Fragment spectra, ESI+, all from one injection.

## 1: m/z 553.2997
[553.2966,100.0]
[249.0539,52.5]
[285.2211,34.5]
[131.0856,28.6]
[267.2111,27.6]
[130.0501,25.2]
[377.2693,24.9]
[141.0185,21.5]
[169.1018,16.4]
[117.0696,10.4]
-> Neutral losses: C6H8O6 to 377.2693. Small ions: 169.1018 C13H13+, 131.0856 C10H11+, 130.0501 C5H8NO3+, 117.0696 C9H9+. No formula scored well. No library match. Retention time: 220 s.

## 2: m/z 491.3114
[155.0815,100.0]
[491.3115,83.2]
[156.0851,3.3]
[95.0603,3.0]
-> Ion formula probably C30H44NaO4+. Another ion of the same compound would help confirm this. Much of the strong signal is not assigned to this ion. Retention time: 201 s.

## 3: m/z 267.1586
[123.0441,100.0] "C7H7O2+"
[253.1434,77.1] "C14H21O4+ loss of CH2"
[161.1325,29.2] "C12H17+"
[235.1330,26.8] "C14H19O3+ loss of CH4O"
[189.1273,26.7] "C13H17O+ loss of C2H6O3"
[147.0804,13.9] "C10H11O+"
[107.0854,11.4] "C8H11+"
[119.0857,11.0] "C9H11+"
[207.1380,9.9] "C13H19O2+ loss of C2H4O2"
[171.1168,9.4] "C13H15+ loss of C2H8O4"
-> Ion C15H23O4+, likely [M+H]+ of C15H22O4; structure open. Confidence 0.88. Retention time: 243 s.

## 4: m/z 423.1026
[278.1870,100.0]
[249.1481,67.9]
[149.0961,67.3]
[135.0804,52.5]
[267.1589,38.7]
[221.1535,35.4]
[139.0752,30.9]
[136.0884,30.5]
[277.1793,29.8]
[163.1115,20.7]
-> No formula scored well. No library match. Retention time: 243 s.

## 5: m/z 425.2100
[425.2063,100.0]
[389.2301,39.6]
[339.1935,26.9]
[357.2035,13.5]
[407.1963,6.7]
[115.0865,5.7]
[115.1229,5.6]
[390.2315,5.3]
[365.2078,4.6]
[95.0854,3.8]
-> Small ions: 115.1229 C6H15N2+, 115.0865 C5H11N2O+, 95.0854 C7H11+. No formula scored well. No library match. Retention time: 265 s.

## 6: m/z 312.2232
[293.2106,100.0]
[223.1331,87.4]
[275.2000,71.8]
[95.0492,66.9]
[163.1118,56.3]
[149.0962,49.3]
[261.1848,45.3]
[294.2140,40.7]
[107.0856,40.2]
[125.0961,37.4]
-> Small ions: 107.0856 C8H11+. No formula scored well. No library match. Retention time: 220 s.

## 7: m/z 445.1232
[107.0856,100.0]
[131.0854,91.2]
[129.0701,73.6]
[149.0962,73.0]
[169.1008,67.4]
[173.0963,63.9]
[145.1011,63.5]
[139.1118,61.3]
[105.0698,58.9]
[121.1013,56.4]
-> Small ions: 169.1008 C13H13+, 145.1011 C11H13+, 131.0854 C10H11+, 129.0701 C10H9+, 121.1013 C9H13+, 107.0856 C8H11+, 105.0698 C8H9+. No formula scored well. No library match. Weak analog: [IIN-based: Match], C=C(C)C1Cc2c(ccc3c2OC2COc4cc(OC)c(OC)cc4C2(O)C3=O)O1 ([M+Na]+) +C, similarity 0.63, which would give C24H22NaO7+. Retention time: 261 s.

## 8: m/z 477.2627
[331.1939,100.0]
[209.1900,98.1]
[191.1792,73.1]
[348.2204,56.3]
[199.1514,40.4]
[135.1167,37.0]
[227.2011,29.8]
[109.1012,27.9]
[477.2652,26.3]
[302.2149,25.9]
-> Neutral losses: C5H7NO3 to 348.2204. Small ions: 135.1167 C10H15+, 109.1012 C8H13+. Candidate ion formulas, none certain: C22H41N2O7S+ (score 0.08, explains 100%). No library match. Retention time: 214 s.

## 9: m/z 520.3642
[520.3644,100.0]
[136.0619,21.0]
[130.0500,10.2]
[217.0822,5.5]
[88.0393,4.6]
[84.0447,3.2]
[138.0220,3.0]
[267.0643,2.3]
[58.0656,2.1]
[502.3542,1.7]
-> Small ions: 130.0500 C5H8NO3+, 88.0393 C3H6NO2+, 84.0447 C4H6NO+, 58.0656 C3H8N+. No formula scored well. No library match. Retention time: 217 s.

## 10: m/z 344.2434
[143.1066,100.0] "C8H15O2+"
[89.0597,98.4]
[253.1431,75.6]
[133.0861,50.4]
[67.0546,29.4] "C5H7+"
[81.0701,28.2] "C6H9+"
[109.1010,26.5] "C8H13+"
[83.0856,25.1] "C6H11+"
[277.1790,24.9] "C17H25O3+ loss of CH9NO2"
[327.2021,23.9]
-> Ion formula probably C18H34NO5+. Confidence 0.51. Retention time: 242 s.

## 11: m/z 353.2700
[71.0858,100.0] "C5H11+"
[117.0699,67.8] "C9H9+"
[99.0805,61.9] "C6H11O+"
[91.0543,58.5] "C7H7+"
[169.1013,57.7] "C13H13+"
[145.1013,56.0] "C11H13+"
[131.0856,54.2] "C10H11+"
[81.0701,52.4] "C6H9+"
[67.0546,48.5] "C5H7+"
[129.0699,47.4] "C10H9+"
-> Ion formula probably C21H37O4+. Confidence 0.66. Retention time: 243 s.

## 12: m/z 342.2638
[73.0651,100.0] "C4H9O+"
[240.2322,58.9] "C15H30NO+"
[59.0608,27.2]
[105.0546,20.3] "C4H9O3+"
[109.1010,18.6] "C8H13+"
[87.0442,13.1] "C4H7O2+"
[292.1934,11.5]
[137.0961,11.0] "C9H13O+"
[95.0856,6.4] "C7H11+"
[88.0758,6.2] "C4H10NO+"
-> Ion formula probably C19H36NO4+. Confidence 0.81. Retention time: 202 s.

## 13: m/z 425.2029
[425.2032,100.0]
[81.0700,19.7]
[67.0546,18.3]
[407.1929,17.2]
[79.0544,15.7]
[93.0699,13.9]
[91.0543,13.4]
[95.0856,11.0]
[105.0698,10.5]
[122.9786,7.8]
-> Neutral losses: H2O to 407.1929. Candidate ion formulas, none certain: C18H33O11+ (score 0.66, explains 90%); C19H29N4O7+ (score 0.31, explains 90%). Top candidate: [M+H]+ of C18H32O11. Assuming C18H33O11+: main product ions: 407.1929 C18H31O10+, 105.0698 C8H9+, 95.0856 C7H11+, 93.0699 C7H9+, 91.0543 C7H7+, 81.0700 C6H9+, 79.0544 C6H7+, 67.0546 C5H7+. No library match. Retention time: 211 s.

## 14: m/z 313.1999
[109.1012,100.0] "C8H13+"
[81.0700,87.7] "C6H9+"
[141.1275,87.6] "C9H17O+"
[95.0856,80.1] "C7H11+"
[71.0858,75.5] "C5H11+"
[57.0704,74.5] "C4H9+"
[67.0546,68.9] "C5H7+"
[123.1169,60.5] "C9H15+"
[203.1794,45.1] "C15H23+"
[221.1904,43.7] "C15H25O+ loss of C2H4O4"
-> Ion formula probably C17H29O5+. Another ion of the same compound would help confirm this. Confidence 0.65. Retention time: 255 s.

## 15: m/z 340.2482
[249.1847,100.0] "C16H25O2+ loss of C3H9NO2"
[277.1793,48.6] "C17H25O3+ loss of C2H9NO"
[123.0804,37.5] "C8H11O+"
[231.1742,23.1] "C16H23O+"
[71.0494,21.6] "C4H7O+"
[259.1690,20.7] "C17H23O2+ loss of C2H11NO2"
[137.0961,16.5] "C9H13O+"
[139.0753,16.2] "C8H11O2+"
[179.1431,15.5] "C12H19O+"
[161.1325,14.9] "C12H17+"
-> Ion C19H34NO4+, likely [M+NH4]+ of C19H30O4; structure open. Confidence 0.82. Retention time: 205 s.

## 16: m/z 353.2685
[261.2212,100.0] "C18H29O+ loss of C3H8O3"
[81.0699,67.9] "C6H9+"
[93.0699,54.5] "C7H9+"
[243.2109,53.0] "C18H27+"
[95.0855,50.0] "C7H11+"
[121.1012,45.4] "C9H13+"
[107.0855,42.5] "C8H11+"
[135.1169,39.3] "C10H15+"
[67.0545,38.6] "C5H7+"
[149.1324,34.6] "C11H17+"
-> A weak lead: MG 18:3, C21H36O4, [M+H]+. Confidence 0.57. Retention time: 204 s.

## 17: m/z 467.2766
[313.2730,100.0] "C19H37O3+"
[155.0104,54.3] "C3H8O5P+"
[57.0704,21.5] "C4H9+"
[71.0859,17.7] "C5H11+"
[95.0856,17.3] "C7H11+"
[98.9842,14.6] "H4O4P+"
[85.1012,13.4] "C6H13+"
[449.2666,12.5] "C22H42O7P+ loss of H2O"
[314.2775,9.5]
[109.1013,9.3] "C8H13+"
-> Ion formula probably C22H44O8P+. Confidence 0.68. Retention time: 269 s.

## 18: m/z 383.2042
[349.1985,100.0]
[209.0785,95.1] "C9H14NaO4+"
[195.0624,68.1] "C8H12NaO4+"
[73.0650,65.3] "C4H9O+"
[291.1937,44.7] "C16H28NaO3+ loss of C2H4O4"
[249.1854,23.0] "C16H25O2+"
[365.2306,20.1]
[71.0496,10.6] "C4H7O+"
[149.0962,10.1] "C10H13O+"
[151.1118,8.9] "C10H15O+"
-> Ion C18H32NaO7+, likely [M+Na]+ of C18H32O7; structure open. This scan alone may not settle the call. Confidence 0.79. Retention time: 205 s.

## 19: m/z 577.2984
[577.2986,100.0] "C29H46NaO10+ (precursor)"
[401.2669,12.5] "C23H38NaO4+"
[443.2775,2.8]
[199.0214,2.2] "C6H8NaO6+"
[163.0002,1.1] "C6H4NaO4+"
[401.3153,0.9]
[133.0854,0.6] "C6H13O3+"
[157.0114,0.6] "C4H6NaO5+"
[356.2964,0.6]
[402.2709,0.6]
-> [M+Na]+ of C29H46O10; probably CC(CC(=O)O)C1CCC2C3C(O)CC4CC(OC5OC(C(=O)O)C(O)C(O)C5O)CCC4(C)C3CCC12C or a near isomer. Confidence 0.78. Retention time: 267 s.
Chance of each structure for C29H46O10 [M+Na]+: CC(CC(=O)OC1OC(C(=O)O)C(O)C(O)C1O)C1CCC2C3C(O)CC4CC(O)CCC4(C)C3CCC12C, p=7%; CC(CC(=O)O)C1CCC2C3C(O)CC4CC(OC5OC(C(=O)O)C(O)C(O)C5O)CCC4(C)C3CCC12C, p=4%; something else, p=89%

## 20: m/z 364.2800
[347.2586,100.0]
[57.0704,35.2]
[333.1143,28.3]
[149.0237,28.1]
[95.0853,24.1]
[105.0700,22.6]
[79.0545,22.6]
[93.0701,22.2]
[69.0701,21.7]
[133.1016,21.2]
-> Small ions: 133.1016 C10H13+, 105.0700 C8H9+, 95.0853 C7H11+, 93.0701 C7H9+, 79.0545 C6H7+, 69.0701 C5H9+, 57.0704 C4H9+. No formula scored well. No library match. Retention time: 269 s.

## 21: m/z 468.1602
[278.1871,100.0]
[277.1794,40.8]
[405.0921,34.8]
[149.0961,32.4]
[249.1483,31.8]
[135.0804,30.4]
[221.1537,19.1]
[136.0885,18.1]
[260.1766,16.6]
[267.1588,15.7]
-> Candidate ion formulas, none certain: C20H26N3O10+ (score 0.32, explains 96%). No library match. Retention time: 245 s.

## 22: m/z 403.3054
[129.0546,100.0] "C6H9O3+"
[69.0338,78.7] "C4H5O+"
[83.0493,30.4] "C5H7O+"
[57.0703,25.8] "C4H9+"
[111.0441,25.6] "C6H7O2+"
[95.0855,22.5] "C7H11+"
[147.0654,21.8] "C6H11O4+"
[71.0858,21.6] "C5H11+"
[385.2954,19.2] "C22H41O5+ loss of H2O"
[99.0441,18.6] "C5H7O2+"
-> Tentatively Span 40, CCCCCCCCCCCCCCCC(=O)OCC(O)C1OCC(O)C1O or a related isomer (C22H42O6, [M+H]+). Likely class: Fatty Acyls. Confidence 0.66. Retention time: 282 s.
Chance of each structure: Span 40, CCCCCCCCCCCCCCCC(=O)OCC(O)C1OCC(O)C1O as [M+H]+, p=66%; CCCCCCCCCCCCCCCC(=O)OC(C(O)CO)C(O)C(O)CO as [M+H-H2O]+, p=7%; CCCCCCCCCCCCCCCC(=O)OC(CO)C(O)C(O)C(O)CO as [M+H-H2O]+, p=6%; 2,3,4,5,6-pentahydroxyhexyl hexadecanoate, CCCCCCCCCCCCCCCC(=O)OCC(O)C(O)C(O)C(O)CO as [M+H-H2O]+, p=5%; CCCCCCCCCCCCCCCC(=O)OC(CO)C1OCC(O)C1O as [M+H]+, p=4%; something else, p=12%

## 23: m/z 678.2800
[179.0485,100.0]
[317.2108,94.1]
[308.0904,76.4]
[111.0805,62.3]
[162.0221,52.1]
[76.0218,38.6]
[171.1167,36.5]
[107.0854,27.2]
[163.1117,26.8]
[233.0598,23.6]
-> Small ions: 171.1167 C13H15+, 107.0854 C8H11+. No formula scored well. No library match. Retention time: 194 s.

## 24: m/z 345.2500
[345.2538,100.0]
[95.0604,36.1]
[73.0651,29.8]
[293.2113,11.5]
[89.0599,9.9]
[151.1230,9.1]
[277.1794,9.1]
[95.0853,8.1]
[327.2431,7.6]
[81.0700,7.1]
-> Candidate ion formulas, none certain: C16H33N4O4+ (score 0.79, explains 92%). Top candidate: [M+H]+ of C16H32N4O4. Assuming C16H33N4O4+: fragments: 151.1230 C9H15N2+, 95.0853 C7H11+, 95.0604 C5H7N2+, 81.0700 C6H9+, 73.0651 C4H9O+. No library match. Retention time: 200 s.

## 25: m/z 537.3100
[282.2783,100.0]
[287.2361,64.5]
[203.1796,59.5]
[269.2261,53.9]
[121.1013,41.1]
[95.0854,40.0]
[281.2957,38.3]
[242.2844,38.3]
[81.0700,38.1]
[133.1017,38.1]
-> Small ions: 133.1017 C10H13+, 121.1013 C9H13+, 95.0854 C7H11+, 81.0700 C6H9+. No formula scored well. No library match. Retention time: 268 s.

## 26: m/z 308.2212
[220.1698,100.0] "C14H22NO+ loss of C4H8O2"
[308.2216,21.1] "C18H30NO3+ (precursor)"
[276.1956,13.8] "C17H26NO2+ loss of CH4O"
[277.2166,10.2]
[252.1960,9.7] "C15H26NO2+ loss of C3H4O"
[81.0700,9.4] "C6H9+"
[57.0340,8.8] "C3H5O+"
[93.0700,7.0] "C7H9+"
[221.1731,6.6]
[95.0855,5.5] "C7H11+"
-> Ion formula probably C18H30NO3+. Confidence 0.83. Retention time: 272 s.

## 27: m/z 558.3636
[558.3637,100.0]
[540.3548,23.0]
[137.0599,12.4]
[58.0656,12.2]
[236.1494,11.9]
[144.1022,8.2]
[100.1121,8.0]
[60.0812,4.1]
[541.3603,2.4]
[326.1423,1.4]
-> Neutral losses: H2O to 540.3548. Candidate ion formulas, none certain: C29H52NO9+ (score 0.88, explains 86%). Top candidate: [M+H]+ of C29H51NO9. Assuming C29H52NO9+: main product ions: 540.3548 C29H50NO8+, 236.1494 C10H22NO5+, 144.1022 C7H14NO2+, 137.0599 C8H9O2+, 100.1121 C6H14N+, 60.0812 C3H10N+, 58.0656 C3H8N+. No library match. Retention time: 197 s.

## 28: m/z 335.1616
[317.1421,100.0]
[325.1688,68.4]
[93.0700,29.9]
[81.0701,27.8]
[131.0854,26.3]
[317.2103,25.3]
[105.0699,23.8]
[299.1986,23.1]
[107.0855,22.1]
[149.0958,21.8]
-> Small ions: 131.0854 C10H11+, 107.0855 C8H11+, 105.0699 C8H9+, 93.0700 C7H9+, 81.0701 C6H9+. No formula scored well. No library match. Retention time: 226 s.

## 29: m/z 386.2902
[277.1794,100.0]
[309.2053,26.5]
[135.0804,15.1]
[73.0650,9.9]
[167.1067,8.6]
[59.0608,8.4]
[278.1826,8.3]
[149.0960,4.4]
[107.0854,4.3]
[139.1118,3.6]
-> Ion formula probably C21H40NO5+. This scan alone may not settle the call. Much of the strong signal is not assigned to this ion. Retention time: 247 s.

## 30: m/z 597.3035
[337.2736,100.0] "C21H37O3+"
[81.0699,24.5] "C6H9+"
[95.0855,22.6] "C7H11+"
[67.0546,12.7] "C5H7+"
[69.0703,11.7] "C5H9+"
[109.1013,10.8] "C8H13+"
[338.2772,9.3]
[83.0857,8.6] "C6H11+"
[57.0340,8.5] "C3H5O+"
[55.0548,5.7] "C4H7+"
-> A weak lead: LPI 18:2, C27H49O12P, [M+H]+. Confidence 0.65. Retention time: 239 s.

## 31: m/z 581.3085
[155.0104,100.0] "C3H8O5P+"
[339.2896,60.6] "C21H39O3+"
[98.9842,30.4] "H4O4P+"
[95.0856,16.0] "C7H11+"
[265.2521,15.7] "C18H33O+"
[121.1013,11.8] "C9H13+"
[81.0699,10.9] "C6H9+"
[135.1170,10.7] "C10H15+"
[83.0858,10.6] "C6H11+"
[69.0701,10.6] "C5H9+"
-> A weak lead: LPI 18:1, C27H51O12P, [M+H-H2O]+. Confidence 0.55. Retention time: 260 s.

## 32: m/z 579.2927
[155.0104,100.0] "C3H8O5P+"
[337.2738,62.9] "C21H37O3+"
[98.9843,40.7] "H4O4P+"
[95.0855,36.3] "C7H11+"
[81.0701,31.2] "C6H9+"
[263.2359,25.6] "C18H31O+"
[67.0545,15.5] "C5H7+"
[109.1012,15.4] "C8H13+"
[245.2268,12.6] "C18H29+"
[123.1168,10.5] "C9H15+"
-> Ion formula probably C27H48O11P+. Confidence 0.81. Retention time: 244 s.

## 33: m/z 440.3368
[136.0885,100.0] "C9H12O+•"
[277.1788,54.6]
[278.1858,41.1]
[135.0805,40.8] "C9H11O+"
[149.0961,32.1] "C10H13O+"
[285.2212,28.3]
[262.9924,24.9]
[267.2103,23.5]
[183.1168,21.5] "C14H15+"
[161.0963,21.2] "C11H13O+"
-> Ion formula probably C25H46NO5+. Confidence 0.57. Retention time: 249 s.

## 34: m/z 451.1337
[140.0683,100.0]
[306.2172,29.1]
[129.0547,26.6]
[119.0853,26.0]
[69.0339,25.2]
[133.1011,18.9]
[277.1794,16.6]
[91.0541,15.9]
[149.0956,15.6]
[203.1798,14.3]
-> Small ions: 133.1011 C10H13+, 119.0853 C9H11+, 91.0541 C7H7+, 69.0339 C4H5O+. No formula scored well. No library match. Retention time: 270 s.

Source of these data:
Source given for the study: environmental samples
Instrument: Q Exactive
Preparation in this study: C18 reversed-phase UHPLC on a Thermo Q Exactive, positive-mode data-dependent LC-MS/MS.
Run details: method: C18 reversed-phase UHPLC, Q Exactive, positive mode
Dataset: EMP 500 Metabolomics
